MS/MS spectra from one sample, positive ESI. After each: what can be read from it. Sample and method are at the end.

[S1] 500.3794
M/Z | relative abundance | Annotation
55.038 | 2 | 
57.034 | 7 | C3H5O+
59.050 | 100 | C3H7O+
59.078 | 3 | 
111.913 | 2 | 
115.075 | 3 | 
117.091 | 24 | C6H13O2+
127.987 | 3 | 
171.982 | 2 | 
198.777 | 3 | 
What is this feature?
Likely PPG (8), CC(O)COC(C)COC(C)COC(C)COC(C)COC(C)COC(C)COC(C)CO (C24H50O9, [M+NH4]+). Likely class: Organooxygen compounds. Estimated probability 0.71. Elutes at 198 s.
Possible structures for C24H50O9 [M+NH4]+ (probability): PPG (8), CC(O)COC(C)COC(C)COC(C)COC(C)COC(C)COC(C)COC(C)CO 0.71 | CC(O)COC(C)COC(C)COC(C)COCC(C)OCC(C)OCC(C)OCC(C)O 0.06 | other 0.23

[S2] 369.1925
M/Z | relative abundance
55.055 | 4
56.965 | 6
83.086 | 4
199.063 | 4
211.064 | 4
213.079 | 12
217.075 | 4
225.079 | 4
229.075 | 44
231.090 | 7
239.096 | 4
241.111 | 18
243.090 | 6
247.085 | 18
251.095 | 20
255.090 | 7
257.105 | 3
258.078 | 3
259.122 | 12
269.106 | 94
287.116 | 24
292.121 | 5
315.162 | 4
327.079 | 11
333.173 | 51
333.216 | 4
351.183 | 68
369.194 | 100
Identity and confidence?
Mass differences fit H2O to 351.183, 2 H2O to 333.173. Elutes at 205 s.

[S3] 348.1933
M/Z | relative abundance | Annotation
86.097 | 4 | 
136.062 | 15 | 
145.083 | 5 | 
154.159 | 33 | C10H20N+
155.162 | 23 | 
178.068 | 3 | 
178.936 | 3 | 
200.120 | 5 | 
200.141 | 100 | C12H19NNa+
217.906 | 9 | 
217.931 | 5 | 
251.157 | 4 | 
254.064 | 3 | 
280.205 | 9 | 
303.334 | 5 | 
304.202 | 5 | 
348.192 | 69 | C21H27NNaO2+ (precursor)
Annotation?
Best ion formula, uncertain: C21H27NNaO2+. Estimated probability 0.54. Elutes at 200 s.
Possible structures for C21H27NO2 [M+Na]+ (probability): 2-[2-(4-tert-butylphenyl)ethylamino]-3-phenylpropanoic acid, CC(C)(C)c1ccc(CCNC(Cc2ccccc2)C(=O)O)cc1 0.15 | CC(C)c1ccc(CCCNC(Cc2ccccc2)C(=O)O)cc1 (in silico) 0.05 | other 0.80

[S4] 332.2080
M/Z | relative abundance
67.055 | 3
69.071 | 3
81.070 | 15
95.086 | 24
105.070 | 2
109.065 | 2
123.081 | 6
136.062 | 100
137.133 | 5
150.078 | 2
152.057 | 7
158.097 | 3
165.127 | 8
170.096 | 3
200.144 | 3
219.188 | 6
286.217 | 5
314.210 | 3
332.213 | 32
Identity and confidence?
Tentative formulas, best first: C17H26N5O2+, score 0.29. Low-mass fragments fit 136.062 C5H6N5+, 123.081 C8H11O+, 95.086 C7H11+, 81.070 C6H9+. Often a marker: 136.062 (protonated adenine); isomers are possible. Elutes at 191 s.

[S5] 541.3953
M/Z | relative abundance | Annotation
51.939 | 2 | 
53.972 | 3 | 
57.034 | 8 | C3H5O+
59.050 | 100 | C3H7O+
88.873 | 3 | 
98.903 | 3 | 
112.099 | 3 | 
117.091 | 13 | C6H13O2+
164.009 | 3 | 
453.221 | 3 | 
What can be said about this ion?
[M+H]+ of C27H56O10; best candidate, uncertain: PPG (9), CC(O)COC(C)COC(C)COC(C)COC(C)COC(C)COC(C)COC(C)COC(C)CO. Estimated probability 0.70. Elutes at 215 s.
Possible structures for C27H56O10 [M+H]+ (probability): PPG (9), CC(O)COC(C)COC(C)COC(C)COC(C)COC(C)COC(C)COC(C)COC(C)CO 0.70 | other 0.30

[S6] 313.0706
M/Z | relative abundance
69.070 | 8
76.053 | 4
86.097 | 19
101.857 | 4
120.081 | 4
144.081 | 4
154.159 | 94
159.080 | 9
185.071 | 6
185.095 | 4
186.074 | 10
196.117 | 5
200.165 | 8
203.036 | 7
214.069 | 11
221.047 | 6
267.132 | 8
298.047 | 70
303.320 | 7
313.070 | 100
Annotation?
Low-mass fragments fit 86.097 C5H12N+, 69.070 C5H9+. Often a marker: 86.097 (leucine or isoleucine immonium); isomers are possible. Elutes at 201 s.

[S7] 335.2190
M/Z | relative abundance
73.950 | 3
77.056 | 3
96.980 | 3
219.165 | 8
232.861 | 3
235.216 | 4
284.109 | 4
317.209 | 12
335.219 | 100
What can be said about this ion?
Best ion formula, uncertain: C18H32NaO4+. Elutes at 222 s.

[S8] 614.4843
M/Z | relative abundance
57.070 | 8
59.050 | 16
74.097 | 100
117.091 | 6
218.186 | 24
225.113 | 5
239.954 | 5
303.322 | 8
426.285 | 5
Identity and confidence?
Low-mass fragments fit 74.097 C4H12N+, 57.070 C4H9+. Elutes at 213 s.

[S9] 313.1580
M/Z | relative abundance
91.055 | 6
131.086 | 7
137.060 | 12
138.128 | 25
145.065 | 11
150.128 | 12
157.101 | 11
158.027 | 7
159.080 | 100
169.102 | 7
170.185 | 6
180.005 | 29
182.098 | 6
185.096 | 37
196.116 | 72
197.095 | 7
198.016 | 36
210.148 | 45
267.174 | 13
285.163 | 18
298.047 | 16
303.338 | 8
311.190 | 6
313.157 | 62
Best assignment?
Mass differences fit CO to 285.163. Low-mass fragments fit 169.102 C13H13+, 159.080 C11H11O+, 145.065 C10H9O+, 138.128 C9H16N+, 131.086 C10H11+, 91.055 C7H7+. Elutes at 215 s.

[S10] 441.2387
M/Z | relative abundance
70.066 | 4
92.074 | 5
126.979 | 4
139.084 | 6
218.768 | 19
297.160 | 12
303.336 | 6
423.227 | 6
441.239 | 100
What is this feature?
Best ion formula, uncertain: C25H33N2O5+. Elutes at 209 s.

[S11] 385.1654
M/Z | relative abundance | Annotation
82.029 | 5 | C4H4NO+
91.918 | 3 | 
102.062 | 3 | 
118.005 | 7 | 
130.065 | 100 | C9H8N+
132.081 | 13 | C9H10N+
144.081 | 49 | C10H10N+
144.128 | 4 | 
154.066 | 6 | C11H8N+
161.093 | 4 | 
169.076 | 6 | C11H9N2+
170.060 | 7 | C11H8NO+
182.061 | 18 | C12H8NO+
219.190 | 14 | 
226.097 | 9 | C13H12N3O+
239.081 | 6 | 
240.076 | 5 | 
245.826 | 3 | 
251.929 | 10 | 
254.092 | 21 | 
256.108 | 5 | 
271.124 | 16 | C19H15N2+
277.030 | 4 | 
303.314 | 4 | 
340.145 | 4 | C22H18N3O+ (CH3NO lost)
385.171 | 15 | C23H21N4O2+ (precursor)
Best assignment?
Tentatively O=C1NC(Cc2c[nH]c3ccccc23)C(=O)N2Cc3[nH]c4ccccc4c3CC12 or a related isomer (C23H20N4O2, [M+H]+). Likely class: Indoles and derivatives. Estimated probability 0.51. Elutes at 190 s.
Possible structures for C23H20N4O2 [M+H]+ (probability): O=C1NC(Cc2c[nH]c3ccccc23)C(=O)N2Cc3[nH]c4ccccc4c3CC12 0.43 | O=C1NC(Cc2cc3ccccc3[nH]2)C(=O)N2Cc3[nH]c4ccccc4c3CC12 0.10 | other 0.47

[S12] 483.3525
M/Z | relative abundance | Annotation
57.034 | 8 | C3H5O+
59.050 | 100 | C3H7O+
117.091 | 15 | C6H13O2+
215.053 | 4 | 
263.123 | 3 | 
303.319 | 6 | 
363.079 | 6 | 
399.793 | 7 | 
400.032 | 4 | 
435.786 | 4 | 
439.841 | 19 | 
440.843 | 8 | 
Annotation?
Tentatively PPG (8), CC(O)COC(C)COC(C)COC(C)COC(C)COC(C)COC(C)COC(C)CO or a related isomer (C24H50O9, [M+H]+). This ion alone may not settle the call. Estimated probability 0.57. Elutes at 196 s.

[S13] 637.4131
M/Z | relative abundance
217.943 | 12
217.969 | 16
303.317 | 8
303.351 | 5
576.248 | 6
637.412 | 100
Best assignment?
Best ion formula, uncertain: C30H62NaO12+. This ion alone may not settle the call. Elutes at 210 s.

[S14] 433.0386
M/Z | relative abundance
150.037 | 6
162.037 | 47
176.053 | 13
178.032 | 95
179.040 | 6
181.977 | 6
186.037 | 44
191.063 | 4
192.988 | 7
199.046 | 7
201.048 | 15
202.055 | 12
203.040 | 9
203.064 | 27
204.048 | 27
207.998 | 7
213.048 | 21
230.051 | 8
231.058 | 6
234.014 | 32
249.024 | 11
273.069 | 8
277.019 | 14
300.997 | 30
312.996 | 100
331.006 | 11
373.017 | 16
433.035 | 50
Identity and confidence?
Tentative formulas, best first: C17H19Cl2N2O5S+, score 0.41. Mass differences fit C2H4O2 to 373.017, C5H8O4 to 300.997. Elutes at 209 s.

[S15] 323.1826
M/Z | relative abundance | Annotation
85.961 | 2 | 
121.065 | 4 | C8H9O+
187.984 | 2 | 
207.102 | 2 | 
218.242 | 2 | 
219.172 | 7 | C13H24NaO+
219.197 | 5 | C12H27O3+
245.116 | 2 | 
261.182 | 4 | 
270.142 | 2 | 
300.064 | 3 | 
303.322 | 3 | 
305.173 | 16 | C16H26NaO4+ (H2O lost)
323.182 | 100 | C16H28NaO5+ (precursor)
What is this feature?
Best ion formula, uncertain: C16H28NaO5+. Estimated probability 0.81. Elutes at 196 s.

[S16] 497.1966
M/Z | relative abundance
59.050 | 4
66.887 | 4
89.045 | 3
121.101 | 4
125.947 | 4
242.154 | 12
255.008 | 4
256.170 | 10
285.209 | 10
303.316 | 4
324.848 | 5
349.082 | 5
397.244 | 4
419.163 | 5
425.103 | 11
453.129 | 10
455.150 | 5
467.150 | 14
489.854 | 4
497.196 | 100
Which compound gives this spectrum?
Mass differences fit C3H6 to 455.150. Low-mass fragments fit 121.101 C9H13+. Elutes at 202 s.

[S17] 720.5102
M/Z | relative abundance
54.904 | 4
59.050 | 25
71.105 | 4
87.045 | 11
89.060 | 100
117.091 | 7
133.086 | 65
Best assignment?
Low-mass fragments fit 133.086 C6H13O3+, 117.091 C6H13O2+, 89.060 C4H9O2+, 87.045 C4H7O2+. Often a marker: 133.086 (polyethylene glycol unit), 89.060 (polyethylene glycol unit); isomers are possible. Elutes at 219 s.

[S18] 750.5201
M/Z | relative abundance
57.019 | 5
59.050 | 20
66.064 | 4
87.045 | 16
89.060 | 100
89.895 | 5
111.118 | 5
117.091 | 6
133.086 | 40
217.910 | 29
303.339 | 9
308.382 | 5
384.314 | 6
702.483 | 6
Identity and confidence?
Low-mass fragments fit 133.086 C6H13O3+, 117.091 C6H13O2+, 89.060 C4H9O2+, 87.045 C4H7O2+. Often a marker: 133.086 (polyethylene glycol unit), 89.060 (polyethylene glycol unit); isomers are possible. Elutes at 206 s.

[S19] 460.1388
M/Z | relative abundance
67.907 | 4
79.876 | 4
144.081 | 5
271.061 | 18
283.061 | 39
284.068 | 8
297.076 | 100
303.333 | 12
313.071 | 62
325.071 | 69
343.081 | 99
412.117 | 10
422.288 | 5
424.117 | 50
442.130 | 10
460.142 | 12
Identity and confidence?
Tentative formulas, best first: C18H26N3O9S+, score 0.53. The first would be C18H25N3O9S as [M+H]+. Assuming C18H26N3O9S+: peaks explained: 442.130 C18H24N3O8S+, 424.117 C18H22N3O7S+, 412.117 C17H22N3O7S+, 343.081 C10H19N2O9S+, 325.071 C10H17N2O8S+, 144.081 C10H10N+. Mass differences fit H2O to 442.130. Elutes at 204 s.

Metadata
Organism: Staphylococcus
Acquired on: Q Exactive HF
Preparation in this study: Butanol extraction of culture supernatant; LC-MS/MS on Q Exactive HF.
Data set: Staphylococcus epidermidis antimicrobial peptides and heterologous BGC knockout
Tags: Antimicrobial Peptides, Non-targeted Metabolomics
Repository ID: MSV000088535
